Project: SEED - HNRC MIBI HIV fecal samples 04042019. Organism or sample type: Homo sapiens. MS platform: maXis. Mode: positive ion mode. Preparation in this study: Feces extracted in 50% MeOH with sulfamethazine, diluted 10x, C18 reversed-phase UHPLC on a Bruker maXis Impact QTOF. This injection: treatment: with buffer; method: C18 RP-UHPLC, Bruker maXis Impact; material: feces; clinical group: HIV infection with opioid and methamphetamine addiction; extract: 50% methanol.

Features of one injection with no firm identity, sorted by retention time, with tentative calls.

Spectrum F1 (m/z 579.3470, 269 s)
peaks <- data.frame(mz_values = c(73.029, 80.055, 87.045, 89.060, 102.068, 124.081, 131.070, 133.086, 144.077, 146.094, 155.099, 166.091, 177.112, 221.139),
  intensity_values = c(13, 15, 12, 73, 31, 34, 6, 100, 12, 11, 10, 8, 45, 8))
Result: Small ions: 144.077 C5H10N3O2+, 89.060 C4H9O2+. No confident formula. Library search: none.

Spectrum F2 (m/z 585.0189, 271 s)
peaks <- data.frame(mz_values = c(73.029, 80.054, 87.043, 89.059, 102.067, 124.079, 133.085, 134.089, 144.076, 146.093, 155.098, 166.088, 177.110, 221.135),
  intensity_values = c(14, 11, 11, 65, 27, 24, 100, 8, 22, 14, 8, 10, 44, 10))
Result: Small ions: 146.093 C5H12N3O2+, 89.059 C4H9O2+, 73.029 C3H5O2+. No confident formula. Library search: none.

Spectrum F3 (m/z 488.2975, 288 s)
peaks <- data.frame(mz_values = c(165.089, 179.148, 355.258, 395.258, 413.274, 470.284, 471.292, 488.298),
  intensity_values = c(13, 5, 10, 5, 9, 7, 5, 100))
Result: [M+Na]+ of C26H43NO6; a weak lead is glycocholic acid, CC(CCC(=O)NCC(=O)O)C1CCC2C3C(O)CC4CC(O)CCC4(C)C3CC(O)C12C or something close to it.

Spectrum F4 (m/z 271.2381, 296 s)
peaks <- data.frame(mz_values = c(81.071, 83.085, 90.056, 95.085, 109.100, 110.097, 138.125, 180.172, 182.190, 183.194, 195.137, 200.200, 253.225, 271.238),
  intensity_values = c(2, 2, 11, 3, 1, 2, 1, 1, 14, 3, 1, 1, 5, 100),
  ann = c(NA, "C6H11+", "C3H8NO2+", "C7H11+", "C8H13+", "C7H12N+", NA, NA, "C12H24N+ (loss of C3H7NO2)", NA, NA, NA, NA, "C15H31N2O2+ (precursor)"))
Result: Best ion formula, uncertain: C15H31N2O2+. This scan alone may not settle the call. Estimated probability 0.72.

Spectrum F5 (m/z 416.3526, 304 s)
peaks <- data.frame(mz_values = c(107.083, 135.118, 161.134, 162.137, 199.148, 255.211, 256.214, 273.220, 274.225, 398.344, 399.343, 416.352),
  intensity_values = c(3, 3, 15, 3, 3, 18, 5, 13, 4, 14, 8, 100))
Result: Composition C27H46NO2+; not identified further. This scan alone may not settle the call.

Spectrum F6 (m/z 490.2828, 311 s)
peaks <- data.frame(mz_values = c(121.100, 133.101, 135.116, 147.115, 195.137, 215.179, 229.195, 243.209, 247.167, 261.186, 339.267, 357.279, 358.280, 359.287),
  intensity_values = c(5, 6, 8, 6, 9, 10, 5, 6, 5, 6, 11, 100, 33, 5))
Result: Composition C24H44NO7S+; not identified further.

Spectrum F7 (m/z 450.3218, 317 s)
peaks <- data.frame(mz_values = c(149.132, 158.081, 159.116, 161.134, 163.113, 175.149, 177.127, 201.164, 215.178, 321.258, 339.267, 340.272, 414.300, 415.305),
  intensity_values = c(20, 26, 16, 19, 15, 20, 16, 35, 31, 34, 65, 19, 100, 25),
  ann = c("C11H17+", "C7H12NO3+ (piece *C(C)CCC(=O)NCC(=O)O)", "C12H15+", "C12H17+", "C11H15O+", "C13H19+", "C12H17O+", "C15H21+", NA, "C24H33+", NA, NA, "C26H40NO3+ (loss of 2 H2O)", NA))
Result: [M+H]+ of C26H43NO5, probably Glycoursodeoxycholic acid, CC(CCC(=O)NCC(=O)O)C1CCC2C3C(O)CC4CC(O)CCC4(C)C3CCC12C. Class: Steroids and steroid derivatives. Estimated probability 0.83.
Ranked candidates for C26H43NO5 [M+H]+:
Glycoursodeoxycholic acid, CC(CCC(=O)NCC(=O)O)C1CCC2C3C(O)CC4CC(O)CCC4(C)C3CCC12C, p=0.83
glycodeoxycholic acid, CC(CCC(=O)NCC(=O)O)C1CCC2C3CCC4CC(O)CCC4(C)C3CC(O)C12C, p=0.03
something else, p=0.14

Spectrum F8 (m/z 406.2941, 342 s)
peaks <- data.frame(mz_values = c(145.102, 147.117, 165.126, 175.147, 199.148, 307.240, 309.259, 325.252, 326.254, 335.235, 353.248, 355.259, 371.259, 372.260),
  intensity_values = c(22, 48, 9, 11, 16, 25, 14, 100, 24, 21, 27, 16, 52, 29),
  ann = c(NA, "C11H15+", NA, NA, "C15H19+", NA, "C23H33+ (loss of CH7NO4)", "C23H33O+ (loss of CH7NO3)", NA, NA, "C24H33O2+ (loss of 2 H2O + NH3)", NA, "C24H35O3+ (loss of H2O + NH3)", NA))
Result: Likely formula C24H36O4 ([M+NH4]+, ion C24H40NO4+). Class: Steroids and steroid derivatives. This scan alone may not settle the call. Estimated probability 0.78.
Ranked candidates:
3,12-Diketocholanic acid, CC(CCC(=O)O)C1CCC2C3CCC4CC(=O)CCC4(C)C3CC(=O)C12C as [M+NH4]+, p=0.40
CC(CCC(N)=O)C1CCC2C3C(O)CC4CC(O)CCC4(C)C3CC(=O)C12C as [M+H]+, p=0.03
7,12-Dioxo-5beta-cholan-24-oic acid, CC(CCC(=O)O)C1CCC2C3C(=O)CC4CCCCC4(C)C3CC(=O)C12C as [M+NH4]+, p=0.03
something else, p=0.54

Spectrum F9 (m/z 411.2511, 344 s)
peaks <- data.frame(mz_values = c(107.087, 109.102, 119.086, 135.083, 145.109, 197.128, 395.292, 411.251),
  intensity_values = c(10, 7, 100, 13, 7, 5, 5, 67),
  ann = c("C8H11+", "C8H13+", "C9H11+", NA, NA, NA, NA, "C24H36NaO4+ (precursor)"))
Result: [M+Na]+ of C24H36O4; best candidate, uncertain: 3,12-Diketocholanic acid, CC(CCC(=O)O)C1CCC2C3CCC4CC(=O)CCC4(C)C3CC(=O)C12C. This scan alone may not settle the call. Estimated probability 0.52.
Ranked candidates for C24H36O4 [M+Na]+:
3,12-Diketocholanic acid, CC(CCC(=O)O)C1CCC2C3CCC4CC(=O)CCC4(C)C3CC(=O)C12C, p=0.52
3,7-Diketocholanic acid, CC(CCC(=O)O)C1CCC2C3C(=O)CC4CC(=O)CCC4(C)C3CCC12C, p=0.09
3,6-Diketocholanic acid, CC(CCC(=O)O)C1CCC2C3CC(=O)C4CC(=O)CCC4(C)C3CCC12C, p=0.07
something else, p=0.32

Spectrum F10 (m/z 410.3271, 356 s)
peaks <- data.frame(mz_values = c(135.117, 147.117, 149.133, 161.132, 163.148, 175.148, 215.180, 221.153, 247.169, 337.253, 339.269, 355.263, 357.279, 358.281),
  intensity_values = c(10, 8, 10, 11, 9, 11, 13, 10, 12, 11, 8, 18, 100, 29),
  ann = c("C10H15+", "C11H15+", "C11H17+", "C12H17+", "C12H19+", "C13H19+", "C16H23+", NA, NA, NA, "C24H35O+ (loss of H9NO3)", NA, "C24H37O2+ (loss of 2 H2O + NH3)", NA))
Result: Likely ChenoDeoxyCholic acid, CC(CCC(=O)O)C1CCC2C3C(O)CC4CC(O)CCC4(C)C3CCC12C or a close isomer (C24H40O4, [M+NH4]+). Class: Steroids and steroid derivatives. Estimated probability 0.82.
Ranked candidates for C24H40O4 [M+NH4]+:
Deoxycholic acid, CC(CCC(=O)O)C1CCC2C3CCC4CC(O)CCC4(C)C3CC(O)C12C, p=0.30
ChenoDeoxyCholic acid, CC(CCC(=O)O)C1CCC2C3C(O)CC4CC(O)CCC4(C)C3CCC12C, p=0.09
Hyodeoxycholic acid, CC(CCC(=O)O)C1CCC2C3CC(O)C4CC(O)CCC4(C)C3CCC12C, p=0.09
CC(CCC(=O)O)C1CCC2C3CCC4CC(O)CCC4(C)C3C(O)CC12C, p=0.05
something else, p=0.47

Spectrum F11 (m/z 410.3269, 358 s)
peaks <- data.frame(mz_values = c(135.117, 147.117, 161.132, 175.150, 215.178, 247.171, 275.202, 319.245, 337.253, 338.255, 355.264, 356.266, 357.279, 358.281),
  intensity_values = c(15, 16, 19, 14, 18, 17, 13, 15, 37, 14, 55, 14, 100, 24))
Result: Composition C24H44NO4+; not identified further. This scan alone may not settle the call.

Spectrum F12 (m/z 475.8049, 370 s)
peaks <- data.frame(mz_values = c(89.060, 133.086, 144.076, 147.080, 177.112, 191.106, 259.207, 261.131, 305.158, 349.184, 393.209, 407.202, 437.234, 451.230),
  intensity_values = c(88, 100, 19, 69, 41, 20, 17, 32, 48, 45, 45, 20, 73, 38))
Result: Small ions: 89.060 C4H9O2+. No confident formula. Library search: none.

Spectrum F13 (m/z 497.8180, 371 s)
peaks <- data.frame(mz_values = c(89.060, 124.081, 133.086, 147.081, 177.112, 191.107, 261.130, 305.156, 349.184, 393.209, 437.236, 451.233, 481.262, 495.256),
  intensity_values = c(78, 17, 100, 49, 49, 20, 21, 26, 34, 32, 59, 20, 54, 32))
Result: Small ions: 89.060 C4H9O2+. No confident formula. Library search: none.

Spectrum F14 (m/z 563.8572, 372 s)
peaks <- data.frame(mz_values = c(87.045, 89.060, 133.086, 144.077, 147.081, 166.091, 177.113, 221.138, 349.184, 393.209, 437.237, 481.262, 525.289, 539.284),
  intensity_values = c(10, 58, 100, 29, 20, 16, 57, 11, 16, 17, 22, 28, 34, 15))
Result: Small ions: 144.077 C5H10N3O2+, 89.060 C4H9O2+. No confident formula. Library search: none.

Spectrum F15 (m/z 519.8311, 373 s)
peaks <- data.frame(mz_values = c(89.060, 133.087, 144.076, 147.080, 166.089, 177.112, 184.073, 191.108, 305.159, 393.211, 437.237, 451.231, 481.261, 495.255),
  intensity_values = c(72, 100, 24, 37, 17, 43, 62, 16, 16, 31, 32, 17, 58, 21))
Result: Small ions: 89.060 C4H9O2+. No confident formula. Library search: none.

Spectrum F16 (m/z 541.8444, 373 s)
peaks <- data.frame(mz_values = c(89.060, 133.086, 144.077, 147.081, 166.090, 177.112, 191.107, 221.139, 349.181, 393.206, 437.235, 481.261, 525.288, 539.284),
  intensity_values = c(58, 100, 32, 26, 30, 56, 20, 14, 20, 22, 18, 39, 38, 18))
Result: Small ions: 144.077 C5H10N3O2+, 89.060 C4H9O2+. No confident formula. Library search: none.

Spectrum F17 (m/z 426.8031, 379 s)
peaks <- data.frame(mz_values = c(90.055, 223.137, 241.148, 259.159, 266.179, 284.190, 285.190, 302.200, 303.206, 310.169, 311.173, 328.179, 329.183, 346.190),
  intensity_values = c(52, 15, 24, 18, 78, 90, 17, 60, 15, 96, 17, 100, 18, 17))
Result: Small ions: 90.055 C3H8NO2+. No confident formula. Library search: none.

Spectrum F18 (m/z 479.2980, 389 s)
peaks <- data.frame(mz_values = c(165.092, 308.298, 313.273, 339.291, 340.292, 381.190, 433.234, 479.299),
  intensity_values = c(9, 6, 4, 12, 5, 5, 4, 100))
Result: Best ion formula, uncertain: C25H44NaO7+. Another ion of the same compound would help confirm this.

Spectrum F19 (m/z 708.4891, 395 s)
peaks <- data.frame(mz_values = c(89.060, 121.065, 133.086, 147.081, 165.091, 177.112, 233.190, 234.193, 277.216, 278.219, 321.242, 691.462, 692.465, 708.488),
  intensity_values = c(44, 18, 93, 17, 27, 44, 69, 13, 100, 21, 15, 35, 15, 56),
  ann = c("C4H9O2+", "C8H9O+", NA, "C10H11O+", "C10H13O2+", NA, "C16H25O+", NA, "C18H29O2+", NA, "C20H33O3+", "C36H67O12+ (loss of NH3)", NA, "C36H70NO12+ (precursor)"))
Result: Likely formula C36H66O12 ([M+NH4]+, ion C36H70NO12+). Estimated probability 0.88.
Ranked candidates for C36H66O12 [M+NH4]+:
Octoxynol-11, CC(C)(C)CC(C)(C)c1ccc(OCCOCCOCCOCCOCCOCCOCCOCCOCCOCCOCCO)cc1, p=0.44
CCCCCCCCc1ccc(OCCOCCOCCOCCOCCOCCOCCOCCOCCOCCOCCO)cc1, p=0.20
something else, p=0.36

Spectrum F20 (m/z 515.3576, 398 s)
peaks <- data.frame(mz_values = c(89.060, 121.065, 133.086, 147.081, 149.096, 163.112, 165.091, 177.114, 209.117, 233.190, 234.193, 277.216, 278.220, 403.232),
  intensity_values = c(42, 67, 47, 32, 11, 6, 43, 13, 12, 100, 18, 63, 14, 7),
  ann = c(NA, "C8H9O+", NA, "C10H11O+", "C10H13O+", "C11H15O+", "C10H13O2+", NA, "C12H17O3+", "C16H25O+", NA, "C18H29O2+", NA, "C20H35O8+"))
Result: [M+H]+ of C28H50O8; best candidate, uncertain: CC(C)(C)CC(C)(C)c1ccc(OCCOCCOCCOCCOCCOCCOCCO)cc1. Class: Benzene and substituted derivatives. Estimated probability 0.65.
Ranked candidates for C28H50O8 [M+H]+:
CC(C)(C)CC(C)(C)c1ccc(OCCOCCOCCOCCOCCOCCOCCO)cc1, p=0.65
CCCCCCCCc1ccc(OCCOCCOCCOCCOCCOCCOCCO)cc1, p=0.03
something else, p=0.32

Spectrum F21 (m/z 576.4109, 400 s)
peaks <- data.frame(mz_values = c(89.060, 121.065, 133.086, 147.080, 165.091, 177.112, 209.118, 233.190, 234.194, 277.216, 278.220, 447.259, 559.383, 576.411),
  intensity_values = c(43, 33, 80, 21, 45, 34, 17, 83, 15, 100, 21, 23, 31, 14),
  ann = c("C4H9O2+", "C8H9O+", NA, "C10H11O+", "C10H13O2+", NA, "C12H17O3+", "C16H25O+", NA, "C18H29O2+", NA, "C22H39O9+", "C30H55O9+ (loss of NH3)", "C30H58NO9+ (precursor)"))
Result: [M+NH4]+ of C30H54O9; best candidate, uncertain: Anapoe-X-114, CC(C)(C)CC(C)(C)c1ccc(OCCOCCOCCOCCOCCOCCOCCOCCO)cc1. Class: Benzene and substituted derivatives. Estimated probability 0.59.
Ranked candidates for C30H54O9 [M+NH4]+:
Anapoe-X-114, CC(C)(C)CC(C)(C)c1ccc(OCCOCCOCCOCCOCCOCCOCCOCCO)cc1, p=0.59
something else, p=0.41

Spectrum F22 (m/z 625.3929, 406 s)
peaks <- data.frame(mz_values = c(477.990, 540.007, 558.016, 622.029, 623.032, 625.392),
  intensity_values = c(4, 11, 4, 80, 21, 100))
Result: Composition C32H58NaO10+; not identified further. Another ion of the same compound would help confirm this. Some main peaks are unassigned, so the spectrum may be mixed.

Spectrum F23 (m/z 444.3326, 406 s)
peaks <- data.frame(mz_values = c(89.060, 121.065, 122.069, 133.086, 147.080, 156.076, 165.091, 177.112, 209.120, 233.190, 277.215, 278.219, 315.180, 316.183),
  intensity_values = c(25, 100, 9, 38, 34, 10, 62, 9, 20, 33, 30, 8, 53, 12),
  ann = c(NA, "C8H9O+", NA, NA, "C10H11O+", NA, "C10H13O2+", NA, "C15H15N+•", "C16H25O+", NA, NA, "C16H27O6+", NA))
Result: [M+NH4]+ of C24H42O6; best candidate, uncertain: CC(C)(C)CC(C)(C)c1ccc(OCCOCCOCCOCCOCCO)cc1. Class: Benzene and substituted derivatives. Estimated probability 0.68.
Ranked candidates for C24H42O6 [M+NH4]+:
CC(C)(C)CC(C)(C)c1ccc(OCCOCCOCCOCCOCCO)cc1, p=0.68
CCCCCC(C)(C)c1ccc(OCCOCCOCCOCCOCCO)cc1, p=0.04
something else, p=0.28

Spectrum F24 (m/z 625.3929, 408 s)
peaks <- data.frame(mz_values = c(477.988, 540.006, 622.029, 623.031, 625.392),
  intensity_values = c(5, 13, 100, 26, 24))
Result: Composition C32H58NaO10+; not identified further. Another ion of the same compound would help confirm this. Some main peaks are unassigned, so the spectrum may be mixed.

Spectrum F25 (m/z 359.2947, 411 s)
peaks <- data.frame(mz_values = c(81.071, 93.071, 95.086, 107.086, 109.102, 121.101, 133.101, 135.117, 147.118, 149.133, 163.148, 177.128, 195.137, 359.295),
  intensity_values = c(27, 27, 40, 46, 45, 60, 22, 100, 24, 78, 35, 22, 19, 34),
  ann = c("C6H9+", "C7H9+", "C7H11+", "C8H11+", "C8H13+", "C9H13+", NA, "C10H15+", "C11H15+", "C11H17+", "C12H19+", "C12H17O+", "C12H19O2+", "C24H39O2+ (precursor)"))
Result: [M+H-H2O]+ of C24H40O3; best candidate, uncertain: Lithocholic acid, CC(CCC(=O)O)C1CCC2C3CCC4CC(O)CCC4(C)C3CCC12C. Class: Steroids and steroid derivatives. Estimated probability 0.60.
Ranked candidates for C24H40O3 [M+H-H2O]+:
Lithocholic acid, CC(CCC(=O)O)C1CCC2C3CCC4CC(O)CCC4(C)C3CCC12C, p=0.60
CC(CCC(=O)O)C1CCC2C3CCC4CCCC(O)C4(C)C3CCC12C, p=0.04
7alpha-Hydroxy-5beta-cholan-24-oic Acid, CC(CCC(=O)O)C1CCC2C3C(O)CC4CCCCC4(C)C3CCC12C, p=0.03
something else, p=0.33

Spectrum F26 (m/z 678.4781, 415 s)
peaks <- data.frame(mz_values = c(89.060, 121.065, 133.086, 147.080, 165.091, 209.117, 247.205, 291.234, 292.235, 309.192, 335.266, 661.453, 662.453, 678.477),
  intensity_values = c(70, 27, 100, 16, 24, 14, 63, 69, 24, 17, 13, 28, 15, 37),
  ann = c("C4H9O2+", "C8H9O+", NA, NA, "C10H13O2+", "C12H17O3+", "C17H27O+", NA, NA, "C14H29O7+", NA, "C35H65O11+ (loss of NH3)", NA, "C35H68NO11+ (precursor)"))
Result: [M+NH4]+ of C35H64O11; a weak lead is CCCCCCCCCc1ccc(OCCOCCOCCOCCOCCOCCOCCOCCOCCOCCO)cc1 or something close to it. Estimated probability 0.50.
Ranked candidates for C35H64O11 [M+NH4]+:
CCCCCCCCCc1ccc(OCCOCCOCCOCCOCCOCCOCCOCCOCCOCCO)cc1, p=0.27
CCCCCCC(C)(C)c1ccc(OCCOCCOCCOCCOCCOCCOCCOCCOCCOCCO)cc1, p=0.16
CC(C)CC(C)CC(C)c1ccc(OCCOCCOCCOCCOCCOCCOCCOCCOCCOCCO)cc1, p=0.04
something else, p=0.53

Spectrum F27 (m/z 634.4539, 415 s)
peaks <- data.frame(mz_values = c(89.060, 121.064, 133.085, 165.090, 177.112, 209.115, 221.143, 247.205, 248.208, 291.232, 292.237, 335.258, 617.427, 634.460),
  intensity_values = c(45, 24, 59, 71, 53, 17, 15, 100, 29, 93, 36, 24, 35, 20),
  ann = c("C4H9O2+", NA, NA, NA, NA, NA, NA, "C17H27O+", NA, "C19H31O2+", NA, "C21H35O3+", "C33H61O10+ (loss of NH3)", "C33H64NO10+ (precursor)"))
Result: [M+NH4]+ of C33H60O10; best candidate, uncertain: Nonoxynol-9, CCCCCCCCCc1ccc(OCCOCCOCCOCCOCCOCCOCCOCCOCCO)cc1. Estimated probability 0.53.
Ranked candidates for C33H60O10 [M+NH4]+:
Nonoxynol-9, CCCCCCCCCc1ccc(OCCOCCOCCOCCOCCOCCOCCOCCOCCO)cc1, p=0.53
CCC(C)CCC(CC)c1ccc(OCCOCCOCCOCCOCCOCCOCCOCCOCCO)cc1, p=0.07
CCC(C)CC(C)(CC)c1ccc(OCCOCCOCCOCCOCCOCCOCCOCCOCCO)cc1, p=0.06
CCCCCCC(C)(C)c1ccc(OCCOCCOCCOCCOCCOCCOCCOCCOCCO)cc1, p=0.05
something else, p=0.29

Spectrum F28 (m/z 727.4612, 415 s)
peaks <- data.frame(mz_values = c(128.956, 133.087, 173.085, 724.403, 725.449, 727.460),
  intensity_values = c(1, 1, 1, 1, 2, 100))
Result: Best ion formula, uncertain: C37H68NaO12+. Another ion of the same compound would help confirm this.

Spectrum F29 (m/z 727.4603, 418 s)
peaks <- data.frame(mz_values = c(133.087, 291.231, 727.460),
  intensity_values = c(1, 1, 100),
  ann = c(NA, "C17H32NaO2+", "C37H68NaO12+ (precursor)"))
Result: [M+Na]+ of C37H68O12; best candidate, uncertain: CCCCCCCCCc1ccc(OCCOCCOCCOCCOCCOCCOCCOCCOCCOCCOCCO)cc1. Another ion of the same compound would help confirm this. Estimated probability 0.62.
